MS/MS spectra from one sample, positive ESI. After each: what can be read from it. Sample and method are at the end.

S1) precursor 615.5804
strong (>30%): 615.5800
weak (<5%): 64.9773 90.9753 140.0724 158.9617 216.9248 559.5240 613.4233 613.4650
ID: Likely inorganic or metal-containing ion. This scan alone may not settle the call. tR 717 s.

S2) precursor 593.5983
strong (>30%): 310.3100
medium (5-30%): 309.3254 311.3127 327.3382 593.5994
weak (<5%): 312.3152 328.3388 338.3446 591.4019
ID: [M+H]+ of C38H76N2O2; probably CCCCCCCCCCCCCCCCCC(=O)NCCNC(=O)CCCCCCCCCCCCCCCCC or a near isomer. Likely class: Fatty Acyls. tR 719 s.
Assigned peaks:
  593.5994 C38H77N2O2+ (precursor)
  327.3382 C20H43N2O+
  310.3100 C20H40NO+
  309.3254 C20H41N2+
Ranked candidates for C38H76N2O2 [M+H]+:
  CCCCCCCCCCCCCCCCCC(=O)NCCNC(=O)CCCCCCCCCCCCCCCCC (75%)
  something else (25%)

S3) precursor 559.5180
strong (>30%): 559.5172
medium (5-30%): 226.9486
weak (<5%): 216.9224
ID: Likely inorganic or metal-containing ion. This scan alone may not settle the call. tR 724 s.

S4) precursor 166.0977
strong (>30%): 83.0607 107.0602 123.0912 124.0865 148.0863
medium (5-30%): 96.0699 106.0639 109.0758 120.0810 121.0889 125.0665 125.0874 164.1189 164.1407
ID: C8H12N3O+; most likely C8H11N3O as [M+H]+. No structure assigned. This scan alone may not settle the call. tR 730 s.
Assigned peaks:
  148.0863 C8H10N3+ loss of H2O
  124.0865 C6H10N3+ loss of C2H2O
  123.0912 C7H11N2+ loss of HNCO
  109.0758 C6H9N2+ loss of C2H3NO
  107.0602 C6H7N2+ loss of C2H5NO
  106.0639 C7H8N+ loss of CH4N2O
  83.0607 C4H7N2+ loss of C4H5NO

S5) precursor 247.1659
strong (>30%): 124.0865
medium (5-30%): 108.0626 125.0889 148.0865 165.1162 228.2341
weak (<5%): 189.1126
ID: Ion formula probably C12H19N6+. tR 727 s.
Assigned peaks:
  189.1126 C10H13N4+ loss of C2H6N2
  148.0865 C8H10N3+ loss of C4H9N3
  124.0865 C6H10N3+ loss of C6H9N3

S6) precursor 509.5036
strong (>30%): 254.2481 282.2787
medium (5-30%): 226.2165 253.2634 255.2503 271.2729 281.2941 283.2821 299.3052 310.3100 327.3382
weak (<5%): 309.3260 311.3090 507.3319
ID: Tentatively N-[2-(tetradecanoylamino)ethyl]hexadecanamide, CCCCCCCCCCCCCCCC(=O)NCCNC(=O)CCCCCCCCCCCCC or a related isomer (C32H64N2O2, [M+H]+). Likely class: Fatty Acyls. tR 642 s.
Assigned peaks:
  327.3382 C20H43N2O+ loss of C12H22O
  310.3100 C20H40NO+ loss of C12H25NO
  299.3052 C18H39N2O+
  282.2787 C18H36NO+
  281.2941 C18H37N2+
  271.2729 C16H35N2O+
  254.2481 C16H32NO+
  253.2634 C16H33N2+
  226.2165 C14H28NO+
Ranked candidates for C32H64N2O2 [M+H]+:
  N-[2-(tetradecanoylamino)ethyl]hexadecanamide, CCCCCCCCCCCCCCCC(=O)NCCNC(=O)CCCCCCCCCCCCC (50%)
  something else (50%)

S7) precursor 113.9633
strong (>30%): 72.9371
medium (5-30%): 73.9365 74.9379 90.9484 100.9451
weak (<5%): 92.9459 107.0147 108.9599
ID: Likely inorganic or metal-containing ion. tR 737 s.

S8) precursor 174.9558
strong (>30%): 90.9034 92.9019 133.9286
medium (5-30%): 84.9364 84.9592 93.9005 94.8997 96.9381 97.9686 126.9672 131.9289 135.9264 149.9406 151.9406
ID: Likely inorganic or metal-containing ion. tR 736 s.

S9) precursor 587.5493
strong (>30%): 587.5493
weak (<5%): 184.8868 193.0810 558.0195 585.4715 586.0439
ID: Composition C36H72N2NaO2+; not identified further. Another ion of the same compound would help confirm this. tR 592 s.

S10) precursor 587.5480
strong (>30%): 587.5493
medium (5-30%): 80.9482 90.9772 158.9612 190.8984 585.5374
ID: Likely inorganic or metal-containing ion. This scan alone may not settle the call. tR 699 s.

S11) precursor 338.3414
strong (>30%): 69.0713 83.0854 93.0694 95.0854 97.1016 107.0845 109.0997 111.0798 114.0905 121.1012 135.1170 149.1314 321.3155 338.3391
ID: C22H44NO+; most likely C22H43NO as [M+H]+. No structure assigned. Likely class: Fatty Acyls. tR 557 s.
Assigned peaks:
  338.3391 C22H44NO+ (precursor)
  321.3155 C22H41O+ loss of NH3
  149.1314 C11H17+ loss of C11H27NO
  135.1170 C10H15+
  121.1012 C9H13+
  114.0905 C6H12NO+
  111.0798 C7H11O+
  109.0997 C8H13+
  107.0845 C8H11+
  97.1016 C7H13+
  95.0854 C7H11+
  93.0694 C7H9+
  83.0854 C6H11+

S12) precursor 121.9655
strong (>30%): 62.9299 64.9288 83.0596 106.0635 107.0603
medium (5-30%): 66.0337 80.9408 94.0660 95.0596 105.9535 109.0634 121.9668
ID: Likely inorganic or metal-containing ion. tR 729 s.

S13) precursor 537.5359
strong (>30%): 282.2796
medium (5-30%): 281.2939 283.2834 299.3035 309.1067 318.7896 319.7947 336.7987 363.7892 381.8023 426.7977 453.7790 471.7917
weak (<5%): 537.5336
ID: Tentatively N-[2-(hexadecanoylamino)ethyl]hexadecanamide, CCCCCCCCCCCCCCCC(=O)NCCNC(=O)CCCCCCCCCCCCCCC or a related isomer (C34H68N2O2, [M+H]+). Likely class: Fatty Acyls. tR 630 s.
Assigned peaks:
  537.5336 C34H69N2O2+ (precursor)
  299.3035 C18H39N2O+
  282.2796 C18H36NO+
  281.2939 C18H37N2+
Ranked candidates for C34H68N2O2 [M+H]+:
  N-[2-(hexadecanoylamino)ethyl]hexadecanamide, CCCCCCCCCCCCCCCC(=O)NCCNC(=O)CCCCCCCCCCCCCCC (65%)
  something else (35%)

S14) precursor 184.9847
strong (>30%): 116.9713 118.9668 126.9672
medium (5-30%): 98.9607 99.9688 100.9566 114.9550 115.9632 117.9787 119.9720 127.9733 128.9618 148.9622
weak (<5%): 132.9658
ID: Likely inorganic or metal-containing ion. tR 733 s.

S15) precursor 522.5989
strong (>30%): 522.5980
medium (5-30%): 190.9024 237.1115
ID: Ion formula probably C36H76N+. This scan alone may not settle the call. tR 609 s.

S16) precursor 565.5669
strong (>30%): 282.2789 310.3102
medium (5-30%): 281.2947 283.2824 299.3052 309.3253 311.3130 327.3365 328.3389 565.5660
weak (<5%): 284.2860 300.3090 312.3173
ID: [M+H]+ of C36H72N2O2; probably N-[2-(hexadecanoylamino)ethyl]octadecanamide, CCCCCCCCCCCCCCCCCC(=O)NCCNC(=O)CCCCCCCCCCCCCCC or a near isomer. Likely class: Fatty Acyls. tR 598 s.
Assigned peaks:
  565.5660 C36H73N2O2+ (precursor)
  327.3365 C20H43N2O+
  310.3102 C20H40NO+
  309.3253 C20H41N2+
  299.3052 C18H39N2O+
  282.2789 C18H36NO+
  281.2947 C18H37N2+
Ranked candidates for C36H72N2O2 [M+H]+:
  N-[2-(hexadecanoylamino)ethyl]octadecanamide, CCCCCCCCCCCCCCCCCC(=O)NCCNC(=O)CCCCCCCCCCCCCCC (73%)
  something else (27%)

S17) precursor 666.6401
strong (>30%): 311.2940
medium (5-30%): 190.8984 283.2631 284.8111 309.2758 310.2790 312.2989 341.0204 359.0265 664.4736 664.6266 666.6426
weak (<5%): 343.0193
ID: Ion formula probably C42H84NO4+. tR 575 s.
Assigned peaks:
  666.6426 C42H84NO4+ (precursor)
  311.2940 C20H39O2+
  309.2758 C20H37O2+
  283.2631 C18H35O2+
Ranked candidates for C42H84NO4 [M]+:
  dimethylbis[2-(octadecanoyloxy)ethyl]azanium, CCCCCCCCCCCCCCCCCC(=O)OCC[N+](C)(C)CCOC(=O)CCCCCCCCCCCCCCCCC (30%)
  something else (70%)

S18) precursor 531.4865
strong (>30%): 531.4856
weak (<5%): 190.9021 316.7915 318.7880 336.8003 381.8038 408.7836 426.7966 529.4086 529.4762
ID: Composition C32H64N2NaO2+; not identified further. Another ion of the same compound would help confirm this. tR 642 s.

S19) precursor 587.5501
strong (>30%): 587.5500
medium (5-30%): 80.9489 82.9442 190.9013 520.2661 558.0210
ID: Likely inorganic or metal-containing ion. tR 665 s.

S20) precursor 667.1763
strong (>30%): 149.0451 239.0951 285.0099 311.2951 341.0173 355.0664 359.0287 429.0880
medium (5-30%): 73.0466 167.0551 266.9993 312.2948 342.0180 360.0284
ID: Likely siloxane background ion. tR 572 s.

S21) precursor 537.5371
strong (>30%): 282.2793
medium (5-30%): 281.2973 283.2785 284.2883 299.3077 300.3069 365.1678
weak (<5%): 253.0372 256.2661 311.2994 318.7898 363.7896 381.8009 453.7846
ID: Tentatively N-[2-(hexadecanoylamino)ethyl]hexadecanamide, CCCCCCCCCCCCCCCC(=O)NCCNC(=O)CCCCCCCCCCCCCCC or a related isomer (C34H68N2O2, [M+H]+). tR 595 s.
Assigned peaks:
  282.2793 C18H36NO+
Ranked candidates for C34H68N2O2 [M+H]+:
  N-[2-(hexadecanoylamino)ethyl]hexadecanamide, CCCCCCCCCCCCCCCC(=O)NCCNC(=O)CCCCCCCCCCCCCCC (64%)
  something else (36%)

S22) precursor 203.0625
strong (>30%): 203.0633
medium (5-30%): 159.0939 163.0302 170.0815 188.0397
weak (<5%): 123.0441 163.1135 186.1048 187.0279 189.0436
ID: Composition C11H11N2S+; not identified further. This scan alone may not settle the call. tR 728 s.

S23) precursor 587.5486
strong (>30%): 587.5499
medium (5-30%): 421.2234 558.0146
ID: Likely inorganic or metal-containing ion. This scan alone may not settle the call. tR 632 s.

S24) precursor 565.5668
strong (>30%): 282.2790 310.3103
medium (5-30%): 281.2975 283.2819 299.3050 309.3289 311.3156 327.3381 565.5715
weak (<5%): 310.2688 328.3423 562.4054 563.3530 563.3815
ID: [M+H]+ of C36H72N2O2; probably N-[2-(hexadecanoylamino)ethyl]octadecanamide, CCCCCCCCCCCCCCCCCC(=O)NCCNC(=O)CCCCCCCCCCCCCCC or a near isomer. Likely class: Fatty Acyls. tR 629 s.
Assigned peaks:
  565.5715 C36H73N2O2+ (precursor)
  327.3381 C20H43N2O+
  310.3103 C20H40NO+
  299.3050 C18H39N2O+
  282.2790 C18H36NO+
Ranked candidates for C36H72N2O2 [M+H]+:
  N-[2-(hexadecanoylamino)ethyl]octadecanamide, CCCCCCCCCCCCCCCCCC(=O)NCCNC(=O)CCCCCCCCCCCCCCC (73%)
  something else (27%)

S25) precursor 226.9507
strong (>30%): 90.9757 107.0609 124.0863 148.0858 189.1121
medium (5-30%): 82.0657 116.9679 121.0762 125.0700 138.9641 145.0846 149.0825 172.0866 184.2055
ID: Likely inorganic or metal-containing ion. This scan alone may not settle the call. tR 731 s.

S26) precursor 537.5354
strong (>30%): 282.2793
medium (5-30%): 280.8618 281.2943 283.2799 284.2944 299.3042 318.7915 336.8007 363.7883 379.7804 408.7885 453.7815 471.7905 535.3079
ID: Tentatively N-[2-(hexadecanoylamino)ethyl]hexadecanamide, CCCCCCCCCCCCCCCC(=O)NCCNC(=O)CCCCCCCCCCCCCCC or a related isomer (C34H68N2O2, [M+H]+). tR 663 s.
Assigned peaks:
  299.3042 C18H39N2O+
  284.2944 C18H38NO+
  282.2793 C18H36NO+
  281.2943 C18H37N2+
Ranked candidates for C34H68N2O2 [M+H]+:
  N-[2-(hexadecanoylamino)ethyl]hexadecanamide, CCCCCCCCCCCCCCCC(=O)NCCNC(=O)CCCCCCCCCCCCCCC (64%)
  something else (36%)

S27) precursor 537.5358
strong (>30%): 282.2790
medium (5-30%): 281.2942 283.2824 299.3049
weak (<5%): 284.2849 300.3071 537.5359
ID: Tentatively N-[2-(hexadecanoylamino)ethyl]hexadecanamide, CCCCCCCCCCCCCCCC(=O)NCCNC(=O)CCCCCCCCCCCCCCC or a related isomer (C34H68N2O2, [M+H]+). Likely class: Fatty Acyls. tR 693 s.
Assigned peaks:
  537.5359 C34H69N2O2+ (precursor)
  299.3049 C18H39N2O+
  282.2790 C18H36NO+
  281.2942 C18H37N2+
Ranked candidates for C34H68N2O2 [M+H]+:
  N-[2-(hexadecanoylamino)ethyl]hexadecanamide, CCCCCCCCCCCCCCCC(=O)NCCNC(=O)CCCCCCCCCCCCCCC (68%)
  something else (32%)

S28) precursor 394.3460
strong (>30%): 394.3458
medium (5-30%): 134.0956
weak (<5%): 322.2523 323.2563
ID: Likely DODPA, CC(C)(C)CC(C)(C)c1ccc(Nc2ccc(C(C)(C)CC(C)(C)C)cc2)cc1 (C28H43N, [M+H]+). tR 596 s.
Assigned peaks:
  394.3458 C28H44N+ (precursor)
  322.2523 C23H32N+ from *C(C)(C)c1ccc(Nc2ccc(C(C)(C)CC(C)(C)C)cc2)cc1
  134.0956 C9H12N+
Ranked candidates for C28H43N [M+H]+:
  DODPA, CC(C)(C)CC(C)(C)c1ccc(Nc2ccc(C(C)(C)CC(C)(C)C)cc2)cc1 (71%)
  CCCCCC(C)(C)c1ccc(Nc2ccc(C(C)(C)CCCCC)cc2)cc1 (12%)
  CCC(C)(C)C(C)(C)c1ccc(Nc2ccc(C(C)(C)C(C)(C)CC)cc2)cc1 (4%)
  something else (13%)

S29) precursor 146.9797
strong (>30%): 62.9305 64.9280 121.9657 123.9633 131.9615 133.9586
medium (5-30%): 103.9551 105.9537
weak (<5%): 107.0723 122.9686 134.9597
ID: Likely inorganic or metal-containing ion. tR 729 s.

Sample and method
Species: Acinonyx jubatus
MS platform: maXis
Preparation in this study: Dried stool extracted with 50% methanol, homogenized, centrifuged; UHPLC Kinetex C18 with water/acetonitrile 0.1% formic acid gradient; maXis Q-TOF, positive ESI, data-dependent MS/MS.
Time: day 23 of diet change
Health: healthy
Material: feces
Data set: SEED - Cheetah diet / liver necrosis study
